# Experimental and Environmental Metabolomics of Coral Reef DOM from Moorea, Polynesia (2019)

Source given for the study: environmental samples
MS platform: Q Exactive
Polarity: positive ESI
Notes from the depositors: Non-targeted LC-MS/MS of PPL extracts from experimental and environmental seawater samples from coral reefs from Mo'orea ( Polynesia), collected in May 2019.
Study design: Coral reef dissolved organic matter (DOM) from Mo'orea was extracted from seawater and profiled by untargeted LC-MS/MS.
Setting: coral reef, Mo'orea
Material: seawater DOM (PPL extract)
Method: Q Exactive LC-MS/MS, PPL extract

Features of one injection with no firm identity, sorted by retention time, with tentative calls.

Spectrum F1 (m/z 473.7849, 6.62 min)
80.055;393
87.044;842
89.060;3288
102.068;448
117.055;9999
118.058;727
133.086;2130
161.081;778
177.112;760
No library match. Formula: undetermined. By mass alone: 161.081 C7H13O4+, 133.086 C6H13O3+, 117.055 C5H9O3+, 89.060 C4H9O2+, 87.044 C4H7O2+. Possible markers: 133.086 (polyethylene glycol unit), 89.060 (polyethylene glycol unit).

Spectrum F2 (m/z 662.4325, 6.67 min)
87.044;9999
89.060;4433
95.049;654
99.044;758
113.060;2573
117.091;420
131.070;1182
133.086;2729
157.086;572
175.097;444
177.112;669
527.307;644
Ion C30H64NO14+, likely [M+NH4]+ of C30H60O14; structure open.
Fragment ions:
  177.112: C8H17O4+
  175.097: C8H15O4+
  157.086: C8H13O3+
  133.086: C6H13O3+
  131.070: C6H11O3+
  117.091: C6H13O2+
  113.060: C6H9O2+
  99.044: C5H7O2+
  95.049: C6H7O+
  89.060: C4H9O2+
  87.044: C4H7O2+

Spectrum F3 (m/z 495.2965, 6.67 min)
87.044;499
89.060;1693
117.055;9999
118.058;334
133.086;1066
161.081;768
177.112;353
Best ion formula, uncertain: C28H39N4O4+. This spectrum alone may not be enough to confirm it.
Fragment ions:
  161.081: C7H13O4+
  117.055: C5H9O3+
  87.044: C4H7O2+
Structure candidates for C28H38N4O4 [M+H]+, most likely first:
  O=C1CC2NCCCNCCCCN(CCCN1)C(=O)CCc1ccc(O)c(c1)Oc1ccc2cc1 (in silico) (0.11)
  something else (0.89)

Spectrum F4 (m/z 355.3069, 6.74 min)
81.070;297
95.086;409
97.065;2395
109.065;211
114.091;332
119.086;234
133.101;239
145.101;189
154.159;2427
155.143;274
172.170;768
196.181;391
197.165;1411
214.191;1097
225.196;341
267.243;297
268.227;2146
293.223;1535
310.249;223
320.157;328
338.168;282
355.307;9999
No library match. Ranked ion formulas (unconfirmed): C19H39N4O2+ (85% of fragment height). By mass alone: 172.170 C10H22NO+, 155.143 C10H19O+, 154.159 C10H20N+, 145.101 C11H13+, 133.101 C10H13+, 119.086 C9H11+, 114.091 C6H12NO+, 109.065 C7H9O+, 97.065 C6H9O+, 95.086 C7H11+, 81.070 C6H9+.

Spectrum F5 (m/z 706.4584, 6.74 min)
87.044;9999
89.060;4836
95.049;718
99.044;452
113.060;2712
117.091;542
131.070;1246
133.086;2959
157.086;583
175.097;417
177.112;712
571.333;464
Best ion formula, uncertain: C32H68NO15+.
Fragment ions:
  177.112: C8H17O4+
  175.097: C8H15O4+
  157.086: C8H13O3+
  133.086: C6H13O3+
  131.070: C6H11O3+
  117.091: C6H13O2+
  113.060: C6H9O2+
  99.044: C5H7O2+
  95.049: C6H7O+
  89.060: C4H9O2+
  87.044: C4H7O2+

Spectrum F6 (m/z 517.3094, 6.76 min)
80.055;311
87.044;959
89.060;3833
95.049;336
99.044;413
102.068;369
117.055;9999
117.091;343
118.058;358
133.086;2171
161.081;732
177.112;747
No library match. Formula: undetermined. By mass alone: 161.081 C7H13O4+, 133.086 C6H13O3+, 117.055 C5H9O3+, 89.060 C4H9O2+, 87.044 C4H7O2+. Possible markers: 133.086 (polyethylene glycol unit), 89.060 (polyethylene glycol unit).

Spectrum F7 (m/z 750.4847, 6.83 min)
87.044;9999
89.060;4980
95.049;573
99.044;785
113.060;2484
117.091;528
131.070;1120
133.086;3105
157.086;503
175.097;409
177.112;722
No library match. Ranked ion formulas (unconfirmed): C34H72NO16+ (97% of fragment height). By mass alone: 157.086 C8H13O3+, 133.086 C6H13O3+, 131.070 C6H11O3+, 117.091 C6H13O2+, 113.060 C6H9O2+, 99.044 C5H7O2+, 95.049 C6H7O+, 89.060 C4H9O2+, 87.044 C4H7O2+. Possible markers: 133.086 (polyethylene glycol unit), 89.060 (polyethylene glycol unit).

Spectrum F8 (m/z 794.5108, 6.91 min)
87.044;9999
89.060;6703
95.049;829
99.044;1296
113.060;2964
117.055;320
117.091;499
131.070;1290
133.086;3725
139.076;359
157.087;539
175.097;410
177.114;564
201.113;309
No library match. Formula: undetermined. By mass alone: 133.086 C6H13O3+, 131.070 C6H11O3+, 113.060 C6H9O2+, 99.044 C5H7O2+, 95.049 C6H7O+, 89.060 C4H9O2+, 87.044 C4H7O2+. Possible markers: 133.086 (polyethylene glycol unit), 89.060 (polyethylene glycol unit).

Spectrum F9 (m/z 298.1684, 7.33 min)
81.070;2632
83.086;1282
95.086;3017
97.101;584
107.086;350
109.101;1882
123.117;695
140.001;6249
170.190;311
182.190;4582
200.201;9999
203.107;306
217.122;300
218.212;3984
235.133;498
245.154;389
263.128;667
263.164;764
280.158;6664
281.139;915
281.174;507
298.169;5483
Ion C12H28NO5S+, likely [M+H]+ of C12H27NO5S; structure open.
Fragment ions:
  298.169: precursor
  280.158: C12H26NO4S+ (loss of H2O)
  218.212: C12H28NO2+ (loss of SO3)
  200.201: C12H26NO+ (loss of H2O4S)
  140.001: C2H6NO4S+
  123.117: C9H15+
  109.101: C8H13+
  97.101: C7H13+
  95.086: C7H11+
  83.086: C6H11+
  81.070: C6H9+

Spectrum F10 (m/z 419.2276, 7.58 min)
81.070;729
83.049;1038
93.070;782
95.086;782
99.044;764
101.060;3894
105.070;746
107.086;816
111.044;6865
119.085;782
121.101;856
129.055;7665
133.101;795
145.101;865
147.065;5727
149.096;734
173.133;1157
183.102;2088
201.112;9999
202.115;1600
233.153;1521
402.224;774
[M+H]+ of C20H34O9; best candidate, uncertain: (AA-BD)2 linear, O=C(O)CCCCC(=O)OCCCCOC(=O)CCCCC(=O)OCCCCO.
Fragment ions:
  201.112: C10H17O4+
  183.102: C10H15O3+
  173.133: C13H17+
  149.096: C10H13O+
  147.065: C6H11O4+
  145.101: C11H13+
  133.101: C10H13+
  129.055: C6H9O3+
  121.101: C9H13+
  119.085: C9H11+
  111.044: C6H7O2+
  107.086: C8H11+
  105.070: C8H9+
  101.060: C5H9O2+
  99.044: C5H7O2+
  95.086: C7H11+
  93.070: C7H9+
  83.049: C5H7O+
  81.070: C6H9+
Structure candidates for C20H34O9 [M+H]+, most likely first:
  (AA-BD)2 linear, O=C(O)CCCCC(=O)OCCCCOC(=O)CCCCC(=O)OCCCCO (0.58)
  something else (0.42)

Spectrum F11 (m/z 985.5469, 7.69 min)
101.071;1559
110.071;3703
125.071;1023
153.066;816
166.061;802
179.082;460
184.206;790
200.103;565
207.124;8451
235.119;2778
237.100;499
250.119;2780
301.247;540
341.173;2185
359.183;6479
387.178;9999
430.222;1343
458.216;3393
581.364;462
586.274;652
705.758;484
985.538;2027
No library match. Formula: undetermined. By mass alone: 153.066 C7H9N2O2+, 125.071 C6H9N2O+, 110.071 C5H8N3+, 101.071 C4H9N2O+. Possible markers: 110.071 (histidine immonium).

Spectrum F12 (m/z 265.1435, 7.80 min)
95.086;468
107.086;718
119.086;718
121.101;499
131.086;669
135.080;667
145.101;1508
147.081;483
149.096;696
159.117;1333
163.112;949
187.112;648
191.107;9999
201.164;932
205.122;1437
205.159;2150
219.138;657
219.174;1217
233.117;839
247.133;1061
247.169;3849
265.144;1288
Ion C15H21O4+, likely [M+H]+ of C15H20O4; structure open.
Fragment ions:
  265.144: precursor
  247.133: C15H19O3+ (loss of H2O)
  233.117: C14H17O3+ (loss of CH4O)
  219.138: C14H19O2+ (loss of CH2O2)
  205.122: C13H17O2+ (loss of C2H4O2)
  191.107: C12H15O2+ (loss of C3H6O2)
  187.112: C13H15O+ (loss of C2H6O3)
  163.112: C11H15O+
  159.117: C12H15+
  149.096: C10H13O+
  147.081: C10H11O+
  145.101: C11H13+
  135.080: C9H11O+
  131.086: C10H11+
  121.101: C9H13+
  119.086: C9H11+
  107.086: C8H11+
  95.086: C7H11+

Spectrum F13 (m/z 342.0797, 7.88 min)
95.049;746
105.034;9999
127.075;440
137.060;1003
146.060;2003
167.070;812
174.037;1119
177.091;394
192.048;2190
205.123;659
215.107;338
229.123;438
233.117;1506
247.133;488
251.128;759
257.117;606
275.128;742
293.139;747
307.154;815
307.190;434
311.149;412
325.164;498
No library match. Ranked ion formulas (unconfirmed): C18H16NO4S+ (52% of fragment height). By mass alone: 137.060 C8H9O2+, 95.049 C6H7O+.

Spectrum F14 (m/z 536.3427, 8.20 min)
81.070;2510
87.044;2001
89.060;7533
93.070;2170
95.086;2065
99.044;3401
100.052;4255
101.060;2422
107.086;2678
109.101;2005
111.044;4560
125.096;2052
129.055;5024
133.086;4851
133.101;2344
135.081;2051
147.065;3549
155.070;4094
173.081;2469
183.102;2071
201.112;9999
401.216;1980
Ion C26H50NO10+, likely [M+NH4]+ of C26H46O10; structure open.
Fragment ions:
  201.112: C10H17O4+
  183.102: C10H15O3+
  173.081: C8H13O4+
  155.070: C8H11O3+
  147.065: C6H11O4+
  135.081: C9H11O+
  133.101: C10H13+
  133.086: C6H13O3+
  129.055: C6H9O3+
  125.096: C8H13O+
  111.044: C6H7O2+
  109.101: C8H13+
  107.086: C8H11+
  101.060: C5H9O2+
  99.044: C5H7O2+
  95.086: C7H11+
  93.070: C7H9+
  89.060: C4H9O2+
  87.044: C4H7O2+
  81.070: C6H9+

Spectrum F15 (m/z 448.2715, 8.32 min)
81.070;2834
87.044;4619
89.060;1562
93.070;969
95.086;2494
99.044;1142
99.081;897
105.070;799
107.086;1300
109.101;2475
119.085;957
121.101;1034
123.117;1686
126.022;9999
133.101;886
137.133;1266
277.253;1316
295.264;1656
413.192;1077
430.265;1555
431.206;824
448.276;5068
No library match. Ranked ion formulas (unconfirmed): C22H42NO6S+ (88% of fragment height). By mass alone: 137.133 C10H17+, 133.101 C10H13+, 123.117 C9H15+, 121.101 C9H13+, 119.085 C9H11+, 109.101 C8H13+, 107.086 C8H11+, 105.070 C8H9+, 99.081 C6H11O+, 99.044 C5H7O2+, 95.086 C7H11+, 93.070 C7H9+, 89.060 C4H9O2+, 87.044 C4H7O2+, 81.070 C6H9+. Possible markers: 89.060 (polyethylene glycol unit).

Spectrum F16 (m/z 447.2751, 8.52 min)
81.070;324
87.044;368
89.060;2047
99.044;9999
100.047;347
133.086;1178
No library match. Ranked ion formulas (unconfirmed): C26H39O6+ (93% of fragment height). By mass alone: 133.086 C6H13O3+, 99.044 C5H7O2+, 89.060 C4H9O2+. Possible markers: 89.060 (polyethylene glycol unit).

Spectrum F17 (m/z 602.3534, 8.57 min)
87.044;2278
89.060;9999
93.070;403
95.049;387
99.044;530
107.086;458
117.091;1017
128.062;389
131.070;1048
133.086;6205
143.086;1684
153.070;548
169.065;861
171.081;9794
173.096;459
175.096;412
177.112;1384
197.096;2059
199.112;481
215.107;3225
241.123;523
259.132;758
Tentatively OCCOCCOCCOCCOCCOCCOCCOCCOCCOCCOc1cccc2ccccc12 or a related isomer (C30H48O11, [M+NH4]+). Class: Naphthalenes.
Fragment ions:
  241.123: C16H17O2+
  215.107: C14H15O2+
  199.112: C14H15O+
  197.096: C14H13O+
  177.112: C8H17O4+
  175.096: C8H15O4+
  173.096: C12H13O+
  171.081: C12H11O+
  169.065: C12H9O+
  153.070: C12H9+
  143.086: C11H11+
  133.086: C6H13O3+
  131.070: C6H11O3+
  117.091: C6H13O2+
  107.086: C8H11+
  99.044: C5H7O2+
  93.070: C7H9+
  89.060: C4H9O2+
  87.044: C4H7O2+
Structure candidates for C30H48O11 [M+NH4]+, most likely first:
  OCCOCCOCCOCCOCCOCCOCCOCCOCCOCCOc1cccc2ccccc12 (0.20)
  OCCOCCOCCOCCOCCOCCOCCOCCOCCOCCOc1ccc2ccccc2c1 (0.12)
  something else (0.68)

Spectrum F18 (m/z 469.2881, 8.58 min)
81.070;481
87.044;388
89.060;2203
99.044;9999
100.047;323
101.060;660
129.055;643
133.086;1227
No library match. Formula: undetermined. By mass alone: 133.086 C6H13O3+, 129.055 C6H9O3+, 101.060 C5H9O2+, 99.044 C5H7O2+, 89.060 C4H9O2+. Possible markers: 89.060 (polyethylene glycol unit).

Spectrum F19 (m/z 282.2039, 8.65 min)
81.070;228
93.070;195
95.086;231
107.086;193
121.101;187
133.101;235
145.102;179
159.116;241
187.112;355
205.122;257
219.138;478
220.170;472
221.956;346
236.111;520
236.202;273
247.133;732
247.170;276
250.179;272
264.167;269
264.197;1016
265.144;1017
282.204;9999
Ion formula C14H29NNaO3+; adduct and structure open. This ion alone may not settle the call.

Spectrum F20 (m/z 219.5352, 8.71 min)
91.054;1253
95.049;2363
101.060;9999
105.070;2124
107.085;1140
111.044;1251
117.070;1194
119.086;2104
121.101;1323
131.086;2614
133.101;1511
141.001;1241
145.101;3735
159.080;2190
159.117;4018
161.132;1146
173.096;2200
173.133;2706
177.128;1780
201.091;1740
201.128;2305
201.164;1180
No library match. Formula: undetermined.

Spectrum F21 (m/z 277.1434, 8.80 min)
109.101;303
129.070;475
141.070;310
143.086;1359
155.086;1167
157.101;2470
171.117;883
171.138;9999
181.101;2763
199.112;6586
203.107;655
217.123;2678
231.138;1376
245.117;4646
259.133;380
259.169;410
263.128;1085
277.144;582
Ion formula C16H21O4+; adduct and structure open.
Fragment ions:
  277.144: precursor
  263.128: C15H19O4+ (loss of CH2)
  245.117: C15H17O3+ (loss of CH4O)
  231.138: C15H19O2+ (loss of CH2O2)
  217.123: C14H17O2+ (loss of C2H4O2)
  203.107: C13H15O2+ (loss of C3H6O2)
  199.112: C14H15O+ (loss of C2H6O3)
  181.101: C14H13+ (loss of C2H8O4)
  171.117: C13H15+
  157.101: C12H13+
  155.086: C12H11+
  143.086: C11H11+
  129.070: C10H9+

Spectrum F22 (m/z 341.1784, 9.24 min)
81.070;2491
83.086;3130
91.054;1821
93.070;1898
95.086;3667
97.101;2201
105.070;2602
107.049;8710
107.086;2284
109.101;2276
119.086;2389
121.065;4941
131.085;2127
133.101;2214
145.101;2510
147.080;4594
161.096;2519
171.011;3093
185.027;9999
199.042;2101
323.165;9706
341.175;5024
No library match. Formula: undetermined. By mass alone: 145.101 C11H13+, 133.101 C10H13+, 131.085 C10H11+, 121.065 C8H9O+, 119.086 C9H11+, 109.101 C8H13+, 107.086 C8H11+, 107.049 C7H7O+, 105.070 C8H9+, 97.101 C7H13+, 95.086 C7H11+, 93.070 C7H9+, 91.054 C7H7+, 83.086 C6H11+, 81.070 C6H9+. Possible markers: 91.054 (benzyl or tropylium).
